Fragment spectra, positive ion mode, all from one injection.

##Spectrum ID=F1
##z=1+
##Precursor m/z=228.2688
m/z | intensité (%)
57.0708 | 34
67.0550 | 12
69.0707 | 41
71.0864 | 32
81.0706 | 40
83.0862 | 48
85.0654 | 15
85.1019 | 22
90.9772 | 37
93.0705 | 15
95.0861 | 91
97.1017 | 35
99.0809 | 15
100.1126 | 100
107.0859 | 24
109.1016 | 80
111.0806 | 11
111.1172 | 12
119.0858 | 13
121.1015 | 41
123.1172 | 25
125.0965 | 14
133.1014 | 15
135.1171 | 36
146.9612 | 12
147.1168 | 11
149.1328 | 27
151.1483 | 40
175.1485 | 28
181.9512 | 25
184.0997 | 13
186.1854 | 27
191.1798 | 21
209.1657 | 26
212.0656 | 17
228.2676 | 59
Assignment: The ion is C15H34N+. RT = 252 s

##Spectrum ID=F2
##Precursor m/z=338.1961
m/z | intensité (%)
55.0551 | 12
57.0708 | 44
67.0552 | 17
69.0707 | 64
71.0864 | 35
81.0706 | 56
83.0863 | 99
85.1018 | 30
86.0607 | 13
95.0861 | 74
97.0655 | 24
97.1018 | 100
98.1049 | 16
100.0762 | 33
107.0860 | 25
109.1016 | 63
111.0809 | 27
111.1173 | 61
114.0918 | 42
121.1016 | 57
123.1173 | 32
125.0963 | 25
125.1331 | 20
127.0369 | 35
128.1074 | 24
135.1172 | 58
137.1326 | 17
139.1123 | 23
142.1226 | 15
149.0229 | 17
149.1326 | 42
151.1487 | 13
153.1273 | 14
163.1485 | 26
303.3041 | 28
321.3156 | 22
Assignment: Losses from the precursor: C8H13NO5 to 135.1172. Small ions: 135.1172 C10H15+, 121.1016 C9H13+, 111.1173 C8H15+, 109.1016 C8H13+, 97.1018 C7H13+, 95.0861 C7H11+, 83.0863 C6H11+, 69.0707 C5H9+. Ranked ion formulas (unconfirmed): C18H28NO5+ (score 0.68, explains 87%). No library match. RT = 252 s

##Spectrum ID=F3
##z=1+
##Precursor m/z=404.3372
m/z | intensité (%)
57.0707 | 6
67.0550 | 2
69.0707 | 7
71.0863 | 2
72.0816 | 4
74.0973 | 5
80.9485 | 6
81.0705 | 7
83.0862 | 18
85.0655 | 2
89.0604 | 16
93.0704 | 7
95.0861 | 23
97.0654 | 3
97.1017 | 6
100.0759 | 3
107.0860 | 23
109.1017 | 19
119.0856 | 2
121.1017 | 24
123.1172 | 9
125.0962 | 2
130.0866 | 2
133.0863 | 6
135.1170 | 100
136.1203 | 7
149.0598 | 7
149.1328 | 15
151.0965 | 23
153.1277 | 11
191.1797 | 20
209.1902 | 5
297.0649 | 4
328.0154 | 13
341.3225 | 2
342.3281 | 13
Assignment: Small ions: 149.1328 C11H17+, 135.1170 C10H15+, 121.1017 C9H13+, 109.1017 C8H13+, 107.0860 C8H11+, 95.0861 C7H11+, 89.0604 C4H9O2+, 83.0862 C6H11+. Often a marker: 89.0604 (polyethylene glycol unit); isomers are possible. Ranked ion formulas (unconfirmed): C22H46NO5+ (score 0.82, explains 88%). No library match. RT = 252 s

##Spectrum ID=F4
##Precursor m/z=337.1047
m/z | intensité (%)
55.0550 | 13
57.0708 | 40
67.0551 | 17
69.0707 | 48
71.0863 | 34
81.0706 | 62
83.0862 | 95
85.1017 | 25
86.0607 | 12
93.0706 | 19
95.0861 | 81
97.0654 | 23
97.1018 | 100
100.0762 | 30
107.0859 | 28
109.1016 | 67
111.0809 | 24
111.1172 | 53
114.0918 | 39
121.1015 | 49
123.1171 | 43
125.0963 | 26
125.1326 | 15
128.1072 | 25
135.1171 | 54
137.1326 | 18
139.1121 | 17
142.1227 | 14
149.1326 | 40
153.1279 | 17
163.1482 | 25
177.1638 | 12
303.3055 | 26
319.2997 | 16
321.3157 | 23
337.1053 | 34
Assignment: Tentatively Diethylene glycol dibenzoate, O=C(OCCOCCOC(=O)c1ccccc1)c1ccccc1 (C18H18O5, [M+Na]+). This spectrum alone may not be enough to confirm it. RT = 254 s.
Candidates for C18H18O5 [M+Na]+, with the chance of each: Diethylene glycol dibenzoate, O=C(OCCOCCOC(=O)c1ccccc1)c1ccccc1 (53%); something else (47%)

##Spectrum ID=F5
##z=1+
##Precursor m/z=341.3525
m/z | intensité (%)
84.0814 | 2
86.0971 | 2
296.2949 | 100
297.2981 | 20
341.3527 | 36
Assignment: Losses from the precursor: C2H7N to 296.2949. [M+H]+ of C21H44N2O; probably N-[3-(dimethylamino)propyl]hexadecanamide, CCCCCCCCCCCCCCCC(=O)NCCCN(C)C or a near isomer. RT = 254 s.
Candidates for C21H44N2O [M+H]+, with the chance of each: N-[3-(dimethylamino)propyl]hexadecanamide, CCCCCCCCCCCCCCCC(=O)NCCCN(C)C (71%); something else (29%)

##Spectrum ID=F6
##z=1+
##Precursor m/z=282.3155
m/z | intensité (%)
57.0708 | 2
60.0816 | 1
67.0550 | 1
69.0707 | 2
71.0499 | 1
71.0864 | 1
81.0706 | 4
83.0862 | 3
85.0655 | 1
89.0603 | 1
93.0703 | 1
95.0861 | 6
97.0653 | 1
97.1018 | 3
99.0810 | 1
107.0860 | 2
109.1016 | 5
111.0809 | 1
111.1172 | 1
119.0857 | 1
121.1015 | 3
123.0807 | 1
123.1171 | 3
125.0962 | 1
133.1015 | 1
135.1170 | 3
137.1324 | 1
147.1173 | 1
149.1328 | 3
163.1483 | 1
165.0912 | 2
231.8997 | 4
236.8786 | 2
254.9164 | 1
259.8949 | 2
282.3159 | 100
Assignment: Best ion formula, uncertain: C19H40N+. RT = 255 s

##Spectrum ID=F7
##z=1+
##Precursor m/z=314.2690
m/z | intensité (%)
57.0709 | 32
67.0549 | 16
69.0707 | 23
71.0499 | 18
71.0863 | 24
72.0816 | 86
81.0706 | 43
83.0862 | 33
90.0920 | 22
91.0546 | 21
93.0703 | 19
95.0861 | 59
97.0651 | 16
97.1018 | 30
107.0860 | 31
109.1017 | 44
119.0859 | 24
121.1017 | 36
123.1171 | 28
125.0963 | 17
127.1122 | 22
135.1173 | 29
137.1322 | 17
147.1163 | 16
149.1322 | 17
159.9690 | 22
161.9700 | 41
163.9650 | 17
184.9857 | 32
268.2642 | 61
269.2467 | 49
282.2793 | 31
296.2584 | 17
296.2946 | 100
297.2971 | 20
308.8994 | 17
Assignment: Losses from the precursor: H2O to 296.2584, CH2O2 to 268.2642. The ion is C18H36NO3+. RT = 256 s

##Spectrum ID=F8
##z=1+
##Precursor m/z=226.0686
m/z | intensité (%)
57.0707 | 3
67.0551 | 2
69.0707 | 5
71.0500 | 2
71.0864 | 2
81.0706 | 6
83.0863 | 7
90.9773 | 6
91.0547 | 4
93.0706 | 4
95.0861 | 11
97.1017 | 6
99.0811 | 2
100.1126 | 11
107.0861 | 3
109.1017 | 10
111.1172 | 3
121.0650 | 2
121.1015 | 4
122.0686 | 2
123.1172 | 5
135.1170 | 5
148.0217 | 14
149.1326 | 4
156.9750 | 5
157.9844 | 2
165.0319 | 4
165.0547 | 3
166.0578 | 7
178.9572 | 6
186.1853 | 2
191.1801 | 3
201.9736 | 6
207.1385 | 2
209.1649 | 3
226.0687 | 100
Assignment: Losses from the precursor: C6H6 to 148.0217. Small ions: 99.0811 C6H11O+, 71.0864 C5H11+, 69.0707 C5H9+, 67.0551 C5H7+. No formula scored well. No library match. RT = 257 s

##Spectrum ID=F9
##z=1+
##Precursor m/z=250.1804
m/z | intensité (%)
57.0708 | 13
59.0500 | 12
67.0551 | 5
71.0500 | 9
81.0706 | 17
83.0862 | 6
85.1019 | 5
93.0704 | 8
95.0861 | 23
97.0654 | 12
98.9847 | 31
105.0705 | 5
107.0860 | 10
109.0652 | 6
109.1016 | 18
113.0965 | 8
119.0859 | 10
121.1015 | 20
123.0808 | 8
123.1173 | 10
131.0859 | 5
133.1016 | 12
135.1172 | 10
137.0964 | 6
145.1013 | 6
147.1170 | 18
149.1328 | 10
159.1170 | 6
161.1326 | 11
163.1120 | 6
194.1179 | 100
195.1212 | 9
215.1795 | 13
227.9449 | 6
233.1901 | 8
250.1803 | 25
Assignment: Losses from the precursor: C4H8 to 194.1179. Likely formula C15H23NO2 ([M+H]+, ion C15H24NO2+). RT = 258 s

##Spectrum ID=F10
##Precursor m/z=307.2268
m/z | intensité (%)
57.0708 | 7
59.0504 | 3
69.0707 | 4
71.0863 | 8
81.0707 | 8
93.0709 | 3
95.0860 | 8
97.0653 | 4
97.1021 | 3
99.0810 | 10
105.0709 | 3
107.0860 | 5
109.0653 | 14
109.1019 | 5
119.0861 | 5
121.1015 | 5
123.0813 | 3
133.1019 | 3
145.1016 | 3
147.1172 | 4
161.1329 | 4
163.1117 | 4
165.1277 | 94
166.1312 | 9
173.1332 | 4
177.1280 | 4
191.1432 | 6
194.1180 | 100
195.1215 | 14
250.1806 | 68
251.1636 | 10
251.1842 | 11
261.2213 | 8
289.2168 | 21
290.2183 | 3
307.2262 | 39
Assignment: Losses from the precursor: H2O to 289.2168. Best ion formula, uncertain: C19H31O3+. Another ion of the same compound would help confirm this. Some main peaks are unassigned, so the spectrum may be mixed. RT = 258 s

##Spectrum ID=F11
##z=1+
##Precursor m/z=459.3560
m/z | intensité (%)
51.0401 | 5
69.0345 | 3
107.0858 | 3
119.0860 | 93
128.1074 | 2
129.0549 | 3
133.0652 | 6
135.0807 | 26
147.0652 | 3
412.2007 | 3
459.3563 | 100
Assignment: Small ions: 135.0807 C9H11O+, 119.0860 C9H11+. No formula scored well. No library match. RT = 259 s

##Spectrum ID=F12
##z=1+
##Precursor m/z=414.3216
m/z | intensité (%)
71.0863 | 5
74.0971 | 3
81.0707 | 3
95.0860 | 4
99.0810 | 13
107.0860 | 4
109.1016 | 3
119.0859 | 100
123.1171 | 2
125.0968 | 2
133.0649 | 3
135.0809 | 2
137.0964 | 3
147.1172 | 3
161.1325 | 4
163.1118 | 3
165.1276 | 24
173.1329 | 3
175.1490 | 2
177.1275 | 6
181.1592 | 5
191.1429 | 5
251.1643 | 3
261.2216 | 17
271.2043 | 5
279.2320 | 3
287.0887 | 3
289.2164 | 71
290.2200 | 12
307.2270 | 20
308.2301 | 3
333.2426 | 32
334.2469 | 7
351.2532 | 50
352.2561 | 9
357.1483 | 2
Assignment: Likely formula C23H40O5 ([M+NH4]+, ion C23H44NO5+). RT = 260 s

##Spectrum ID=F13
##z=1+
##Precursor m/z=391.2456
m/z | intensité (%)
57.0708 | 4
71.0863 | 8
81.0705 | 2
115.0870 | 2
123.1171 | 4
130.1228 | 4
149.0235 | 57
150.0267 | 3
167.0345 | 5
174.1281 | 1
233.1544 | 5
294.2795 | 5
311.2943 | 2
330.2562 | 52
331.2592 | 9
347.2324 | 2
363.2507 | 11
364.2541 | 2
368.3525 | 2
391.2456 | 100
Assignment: Losses from the precursor: CO to 363.2507. Best ion formula, uncertain: C21H36NaO5+. RT = 260 s

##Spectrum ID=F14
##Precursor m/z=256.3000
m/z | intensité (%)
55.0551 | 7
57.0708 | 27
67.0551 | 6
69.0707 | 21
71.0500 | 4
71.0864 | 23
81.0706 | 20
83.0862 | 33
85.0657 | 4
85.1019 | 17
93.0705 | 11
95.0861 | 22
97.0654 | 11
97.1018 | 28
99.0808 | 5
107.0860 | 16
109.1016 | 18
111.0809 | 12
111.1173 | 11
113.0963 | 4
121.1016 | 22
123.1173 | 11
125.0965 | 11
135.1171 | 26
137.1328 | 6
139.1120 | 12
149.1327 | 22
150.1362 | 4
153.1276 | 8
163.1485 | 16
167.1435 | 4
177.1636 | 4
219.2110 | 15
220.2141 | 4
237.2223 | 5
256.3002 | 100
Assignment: Best ion formula, uncertain: C17H38N+. RT = 260 s

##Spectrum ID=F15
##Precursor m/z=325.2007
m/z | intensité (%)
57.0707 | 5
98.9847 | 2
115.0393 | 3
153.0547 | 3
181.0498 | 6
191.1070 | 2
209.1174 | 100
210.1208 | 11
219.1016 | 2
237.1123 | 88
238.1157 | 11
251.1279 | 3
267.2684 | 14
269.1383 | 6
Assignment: Likely formula C18H28O5 ([M+H]+, ion C18H29O5+). RT = 261 s

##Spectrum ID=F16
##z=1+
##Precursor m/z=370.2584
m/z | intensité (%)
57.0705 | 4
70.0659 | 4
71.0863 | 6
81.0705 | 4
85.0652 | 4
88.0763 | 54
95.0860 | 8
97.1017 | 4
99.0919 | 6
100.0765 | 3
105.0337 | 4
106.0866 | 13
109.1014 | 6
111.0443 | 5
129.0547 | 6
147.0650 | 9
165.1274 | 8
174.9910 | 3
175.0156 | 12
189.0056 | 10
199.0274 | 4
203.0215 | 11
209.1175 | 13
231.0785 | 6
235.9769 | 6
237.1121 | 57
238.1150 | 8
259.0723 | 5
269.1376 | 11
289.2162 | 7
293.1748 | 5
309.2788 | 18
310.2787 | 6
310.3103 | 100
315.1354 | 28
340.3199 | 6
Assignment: Best ion formula, uncertain: C20H36NO5+. This scan alone may not settle the call. Some main peaks are unassigned, so the spectrum may be mixed. RT = 261 s

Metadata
Mass spectrometer: Q Exactive Plus
Run type: pooled QC
Data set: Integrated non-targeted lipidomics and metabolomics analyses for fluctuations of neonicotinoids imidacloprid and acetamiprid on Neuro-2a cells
